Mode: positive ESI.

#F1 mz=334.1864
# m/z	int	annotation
294.083	5
215.128	100	C11H19O4+
206.211	4
176.066	22
128.953	6
115.075	7	C6H11O2+
113.059	5	C6H9O2+
101.059	5	C5H9O2+
99.044	5	C5H7O2+
97.065	7	C6H9O+
Annotation: Tentative composition C15H28NO7+. This scan alone may not settle the call. Retention time: 160 s.

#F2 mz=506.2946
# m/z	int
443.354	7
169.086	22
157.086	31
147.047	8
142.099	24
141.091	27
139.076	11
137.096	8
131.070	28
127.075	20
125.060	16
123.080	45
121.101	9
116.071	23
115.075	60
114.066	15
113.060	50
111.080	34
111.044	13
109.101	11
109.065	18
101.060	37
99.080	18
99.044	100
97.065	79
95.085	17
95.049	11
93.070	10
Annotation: Candidate ion formulas, none certain: C24H44NO10+ (score 0.49, explains 97%). By mass alone: 157.086 C8H13O3+, 141.091 C8H13O2+, 139.076 C8H11O2+, 137.096 C9H13O+, 131.070 C6H11O3+, 127.075 C7H11O2+, 123.080 C8H11O+, 121.101 C9H13+, 116.071 C5H10NO2+, 115.075 C6H11O2+, 114.066 C4H8N3O+, 113.060 C6H9O2+, 111.080 C7H11O+, 111.044 C6H7O2+, 109.101 C8H13+, 109.065 C7H9O+, 99.080 C6H11O+, 95.085 C7H11+, 95.049 C6H7O+, 93.070 C7H9+. Retention time: 147 s.

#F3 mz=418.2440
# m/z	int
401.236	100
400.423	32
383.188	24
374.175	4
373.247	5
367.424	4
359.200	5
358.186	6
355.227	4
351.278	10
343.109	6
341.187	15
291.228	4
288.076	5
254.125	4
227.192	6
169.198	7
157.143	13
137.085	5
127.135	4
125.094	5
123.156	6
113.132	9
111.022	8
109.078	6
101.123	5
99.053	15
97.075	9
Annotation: Tentative composition C20H36NO8+. This scan alone may not settle the call. Some main peaks are unassigned, so the spectrum may be mixed. Retention time: 154 s.

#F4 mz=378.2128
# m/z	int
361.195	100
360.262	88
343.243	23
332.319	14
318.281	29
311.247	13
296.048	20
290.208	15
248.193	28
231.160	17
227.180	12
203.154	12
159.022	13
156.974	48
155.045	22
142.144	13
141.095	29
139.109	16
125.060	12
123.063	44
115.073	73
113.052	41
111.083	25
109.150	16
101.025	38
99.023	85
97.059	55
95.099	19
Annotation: By mass alone: 155.045 C6H7N2O3+, 125.060 C7H9O2+. Retention time: 170 s.

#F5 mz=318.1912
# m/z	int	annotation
318.189	11	C15H28NO6+ precursor
274.201	8	C14H28NO4+ (loss of CO2)
203.090	5
201.055	5
169.126	3
169.086	6	C9H13O3+
165.092	5
157.086	46	C8H13O3+
145.049	6	C6H9O4+
143.070	3
142.099	3
141.091	11	C8H13O2+
139.055	2
137.096	7	C9H13O+
127.076	4	C7H11O2+
125.059	5	C7H9O2+
123.080	6	C8H11O+
118.934	2
115.075	42	C6H11O2+
113.060	16	C6H9O2+
111.080	6	C7H11O+
111.044	4
109.101	5	C8H13+
109.065	8	C7H9O+
101.060	14	C5H9O2+
99.044	100	C5H7O2+
97.065	52	C6H9O+
95.085	7	C7H11+
Annotation: Likely formula C15H24O6 ([M+NH4]+, ion C15H28NO6+). Retention time: 150 s.
Structure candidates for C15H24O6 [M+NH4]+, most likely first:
- CC=COC1C(C2COC(C)(C)O2)OC2OC(C)(C)OC21 (0.11)
- other (0.89)

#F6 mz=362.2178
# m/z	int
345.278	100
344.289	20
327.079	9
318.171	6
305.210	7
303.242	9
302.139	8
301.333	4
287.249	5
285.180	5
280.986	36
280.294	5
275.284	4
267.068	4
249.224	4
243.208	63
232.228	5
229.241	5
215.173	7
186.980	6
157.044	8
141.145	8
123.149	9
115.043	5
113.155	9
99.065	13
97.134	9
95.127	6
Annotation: Tentative composition C17H32NO7+. This scan alone may not settle the call. Retention time: 160 s.

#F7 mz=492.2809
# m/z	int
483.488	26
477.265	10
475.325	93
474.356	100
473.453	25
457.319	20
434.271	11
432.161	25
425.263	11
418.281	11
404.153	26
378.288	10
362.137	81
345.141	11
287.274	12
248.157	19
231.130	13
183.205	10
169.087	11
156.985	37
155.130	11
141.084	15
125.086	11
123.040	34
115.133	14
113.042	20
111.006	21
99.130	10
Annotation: Ion formula C23H42NO10+; adduct and structure open. This scan alone may not settle the call. Retention time: 152 s.

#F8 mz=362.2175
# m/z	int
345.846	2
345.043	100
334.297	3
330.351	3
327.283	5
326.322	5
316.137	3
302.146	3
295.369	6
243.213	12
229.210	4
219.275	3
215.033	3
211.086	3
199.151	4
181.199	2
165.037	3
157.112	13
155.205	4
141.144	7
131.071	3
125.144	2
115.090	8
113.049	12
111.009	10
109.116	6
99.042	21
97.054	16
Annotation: Ion formula C17H32NO7+; adduct and structure open. This scan alone may not settle the call. Some main peaks are unassigned, so the spectrum may be mixed. Retention time: 150 s.

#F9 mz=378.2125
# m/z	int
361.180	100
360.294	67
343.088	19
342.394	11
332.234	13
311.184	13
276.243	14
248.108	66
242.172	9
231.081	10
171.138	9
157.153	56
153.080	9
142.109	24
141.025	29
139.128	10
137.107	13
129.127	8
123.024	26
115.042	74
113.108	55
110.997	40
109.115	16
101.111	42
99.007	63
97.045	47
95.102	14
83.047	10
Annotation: By mass alone: 142.109 C5H12N5+, 137.107 C8H13N2+, 113.108 C6H13N2+, 99.007 C4H3O3+. Retention time: 149 s.

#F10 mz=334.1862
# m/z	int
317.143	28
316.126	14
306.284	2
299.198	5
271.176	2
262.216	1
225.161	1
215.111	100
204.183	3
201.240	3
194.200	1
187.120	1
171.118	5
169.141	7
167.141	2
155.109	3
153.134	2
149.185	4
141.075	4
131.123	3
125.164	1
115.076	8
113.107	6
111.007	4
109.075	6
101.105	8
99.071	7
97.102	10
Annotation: Ion formula C15H28NO7+; adduct and structure open. This scan alone may not settle the call. Retention time: 150 s.

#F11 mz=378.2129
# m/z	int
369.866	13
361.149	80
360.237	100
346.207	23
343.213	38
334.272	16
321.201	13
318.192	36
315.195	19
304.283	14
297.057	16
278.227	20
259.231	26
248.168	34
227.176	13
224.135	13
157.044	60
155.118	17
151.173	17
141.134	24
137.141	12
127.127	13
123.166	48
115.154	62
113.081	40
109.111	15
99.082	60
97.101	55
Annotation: Losses from the precursor: C2H4O2 to 318.192. By mass alone: 155.118 C8H15N2O+, 97.101 C7H13+. Retention time: 159 s.

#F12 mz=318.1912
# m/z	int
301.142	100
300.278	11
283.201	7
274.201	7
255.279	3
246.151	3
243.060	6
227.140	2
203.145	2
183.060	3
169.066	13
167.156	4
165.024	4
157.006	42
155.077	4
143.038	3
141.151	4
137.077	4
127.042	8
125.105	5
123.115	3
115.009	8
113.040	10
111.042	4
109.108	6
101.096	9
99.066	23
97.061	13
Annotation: Ion formula C15H28NO6+; adduct and structure open. This scan alone may not settle the call. Some main peaks are unassigned, so the spectrum may be mixed. Retention time: 150 s.

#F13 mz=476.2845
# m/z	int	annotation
459.279	8
417.860	6
347.696	3
320.382	3
221.142	4
177.112	24	C8H17O4+
157.087	8	C8H13O3+
145.043	3
141.092	5	C8H13O2+
137.096	6	C9H13O+
133.086	100	C6H13O3+
131.070	16	C6H11O3+
127.075	4
123.080	12	C8H11O+
115.075	12	C6H11O2+
113.060	27	C6H9O2+
111.080	11	C7H11O+
111.044	4
101.060	11	C5H9O2+
99.080	4	C6H11O+
99.044	33	C5H7O2+
97.065	31	C6H9O+
95.085	6	C7H11+
Annotation: Tentative composition C23H42NO9+. Retention time: 153 s.

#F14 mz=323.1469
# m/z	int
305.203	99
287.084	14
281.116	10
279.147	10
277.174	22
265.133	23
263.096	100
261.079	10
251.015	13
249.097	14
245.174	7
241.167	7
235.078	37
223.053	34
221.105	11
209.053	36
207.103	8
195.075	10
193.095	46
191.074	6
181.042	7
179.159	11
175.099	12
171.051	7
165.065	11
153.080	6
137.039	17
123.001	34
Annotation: Tentative composition C15H24NaO6+. This scan alone may not settle the call. Retention time: 163 s.

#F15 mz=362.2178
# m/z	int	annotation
243.159	100	C13H23O4+
229.144	12	C12H21O4+
131.070	8	C6H11O3+
123.081	6	C8H11O+
122.016	5
115.075	5	C6H11O2+
113.060	12	C6H9O2+
104.992	23
101.060	13	C5H9O2+
99.044	25	C5H7O2+
97.065	20	C6H9O+
Annotation: Likely formula C17H28O7 ([M+NH4]+, ion C17H32NO7+). This scan alone may not settle the call. Retention time: 159 s.

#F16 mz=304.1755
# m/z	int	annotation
287.237	13
287.202	28
287.163	15
269.155	15
247.134	13
245.153	13
185.081	30	C9H13O4+
179.107	13	C11H15O2+
177.128	24	C12H17O+
175.112	12	C12H15O+
163.110	13
161.096	13	C11H13O+
157.014	42	C6H5O5+
151.111	11	C10H15O+
149.132	19
149.096	16	C10H13O+
139.003	60
137.096	26	C9H13O+
135.117	23	C10H15+
133.102	13
129.018	100	C5H5O4+
123.117	15	C9H15+
123.080	27	C8H11O+
121.101	16	C9H13+
113.060	15	C6H9O2+
109.101	18	C8H13+
107.085	14	C8H11+
95.085	14	C7H11+
Annotation: Tentative composition C14H26NO6+. Retention time: 145 s.

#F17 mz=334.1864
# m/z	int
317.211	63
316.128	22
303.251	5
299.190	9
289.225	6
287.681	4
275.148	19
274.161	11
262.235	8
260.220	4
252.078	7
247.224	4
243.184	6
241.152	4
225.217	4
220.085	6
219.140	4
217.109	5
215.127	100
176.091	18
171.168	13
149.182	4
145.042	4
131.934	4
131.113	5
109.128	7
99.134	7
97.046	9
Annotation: Tentative composition C15H28NO7+. This scan alone may not settle the call. Retention time: 160 s.

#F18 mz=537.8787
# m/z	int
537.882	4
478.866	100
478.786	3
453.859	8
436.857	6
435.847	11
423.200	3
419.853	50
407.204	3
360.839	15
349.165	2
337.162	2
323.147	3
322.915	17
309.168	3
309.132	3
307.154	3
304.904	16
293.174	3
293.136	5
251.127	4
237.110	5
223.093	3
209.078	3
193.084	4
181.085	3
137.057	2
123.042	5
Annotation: Likely inorganic or metal-containing ion. Retention time: 155 s.

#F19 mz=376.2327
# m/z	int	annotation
359.172	6
358.265	5
312.140	5
297.700	4
246.197	4
165.092	7	C10H13O2+
157.086	36	C8H13O3+
142.099	26
141.091	16	C8H13O2+
141.055	5	C7H9O3+
137.096	6	C9H13O+
131.071	5	C6H11O3+
127.075	7	C7H11O2+
124.900	4
123.080	15	C8H11O+
115.075	30	C6H11O2+
113.060	20	C6H9O2+
111.080	9	C7H11O+
111.044	8	C6H7O2+
109.065	8	C7H9O+
101.060	15	C5H9O2+
99.044	100	C5H7O2+
97.065	37	C6H9O+
95.085	6	C7H11+
Annotation: Tentative composition C18H34NO7+. This ion alone may not settle the call. Retention time: 146 s.

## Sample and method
Source: Homo sapiens
MS platform: LTQ Velos ETD
Study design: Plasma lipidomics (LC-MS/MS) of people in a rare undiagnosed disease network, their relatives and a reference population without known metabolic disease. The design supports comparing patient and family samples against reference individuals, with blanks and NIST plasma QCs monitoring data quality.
Material: blood plasma
Clinical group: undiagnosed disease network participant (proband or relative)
Method: LC-MS/MS lipidomics positive mode
Study: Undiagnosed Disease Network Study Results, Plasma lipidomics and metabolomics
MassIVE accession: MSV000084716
